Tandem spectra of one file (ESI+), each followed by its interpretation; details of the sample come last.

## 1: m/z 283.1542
268.9769/2937|223.1324/3369 C13H19O3+ loss of C2H4O2|205.1221/1335 C13H17O2+ loss of C2H6O3|187.1117/834 C13H15O+ loss of C2H8O4|181.1221/3208 C11H17O2+|149.0595/2539 C9H9O2+|145.1009/1393 C11H13+|141.0541/1806 C7H9O3+|139.0751/1182 C8H11O2+|125.0962/9999 C8H13O+|121.1012/972 C9H13+|107.0858/3850 C8H11+|85.0288/1615 C4H5O2+|83.0860/2693 C6H11+
Identity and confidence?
Ion C15H23O5+, likely [M+H]+ of C15H22O5; structure open. Estimated probability 0.86. Retention time: 7.2 min.

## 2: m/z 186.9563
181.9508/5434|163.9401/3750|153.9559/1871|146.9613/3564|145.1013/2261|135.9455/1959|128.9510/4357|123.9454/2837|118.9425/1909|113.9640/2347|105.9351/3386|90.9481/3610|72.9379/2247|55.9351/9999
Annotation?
Likely inorganic or metal-containing ion. Estimated probability 0.80. Retention time: 7.2 min.

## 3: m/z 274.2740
274.2738/9999 precursor|88.0762/131 C4H10NO+|85.1017/803 C6H13+|83.0861/133 C6H11+|75.0447/428 C3H7O2+|71.0862/750 C5H11+|60.0815/2705 C3H10N+|57.0706/1398 C4H9+|57.0342/245 C3H5O+
Identity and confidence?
Tentatively (3-decoxy-2-hydroxypropyl)-trimethylazanium, CCCCCCCCCCOCC(O)C[N+](C)(C)C or a related isomer (C16H36NO2, [M]+). Estimated probability 0.54. Retention time: 7.2 min.
Ranked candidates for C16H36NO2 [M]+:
(3-decoxy-2-hydroxypropyl)-trimethylazanium, CCCCCCCCCCOCC(O)C[N+](C)(C)C 54%
something else 46%

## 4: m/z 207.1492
207.1499/4209 precursor|165.1024/1490 C9H13N2O+ loss of C3H6|72.0450/9999 C3H6NO+
Best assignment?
[M+H]+ of C12H18N2O, probably Isoproturon, CC(C)c1ccc(NC(=O)N(C)C)cc1. Likely class: Benzene and substituted derivatives. Estimated probability 0.87. Retention time: 7.2 min.
Ranked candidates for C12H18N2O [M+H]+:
Isoproturon, CC(C)c1ccc(NC(=O)N(C)C)cc1 87%
something else 13%

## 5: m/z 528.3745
145.0858/564 C7H13O3+|131.0703/1947 C6H11O3+|117.0911/626 C6H13O2+|103.0757/535 C5H11O2+|87.0446/9999 C4H7O2+|74.0971/531|59.0498/4660 C3H7O+
What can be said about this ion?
Ion C25H54NO10+, likely [M+NH4]+ of C25H50O10; structure open. Estimated probability 0.86. Retention time: 7.2 min.

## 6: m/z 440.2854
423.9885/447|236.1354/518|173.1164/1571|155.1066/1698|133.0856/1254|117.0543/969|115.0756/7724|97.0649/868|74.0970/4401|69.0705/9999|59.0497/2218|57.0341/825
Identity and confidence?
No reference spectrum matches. No confident formula. By mass alone: 155.1066 C9H15O2+, 115.0756 C6H11O2+, 97.0649 C6H9O+, 74.0970 C4H12N+. Retention time: 7.2 min.

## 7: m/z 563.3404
563.3423/9999 precursor|505.3359/2751 C24H50NaO9+ loss of C2H2O2|491.3197/1548 C23H48NaO9+ loss of C3H4O2|447.2874/509|305.6968/285|303.3217/392|271.0420/284|217.7887/1700|74.0971/718
Best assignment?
Ion C26H52NaO11+, likely [M+Na]+ of C26H52O11; structure open. This ion alone may not settle the call. Estimated probability 0.80. Retention time: 7.3 min.

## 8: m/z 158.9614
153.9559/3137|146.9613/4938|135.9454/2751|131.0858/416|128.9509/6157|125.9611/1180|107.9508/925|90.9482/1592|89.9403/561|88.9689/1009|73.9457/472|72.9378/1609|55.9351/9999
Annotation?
Likely inorganic or metal-containing ion. Estimated probability 0.80. Retention time: 7.3 min.

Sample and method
Source given for the study: environmental samples
MS platform: Q Exactive HF
Preparation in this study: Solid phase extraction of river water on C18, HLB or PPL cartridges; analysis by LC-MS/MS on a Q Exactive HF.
Run details: extract: HLB solid phase extraction; material: river water dissolved organic matter
Title: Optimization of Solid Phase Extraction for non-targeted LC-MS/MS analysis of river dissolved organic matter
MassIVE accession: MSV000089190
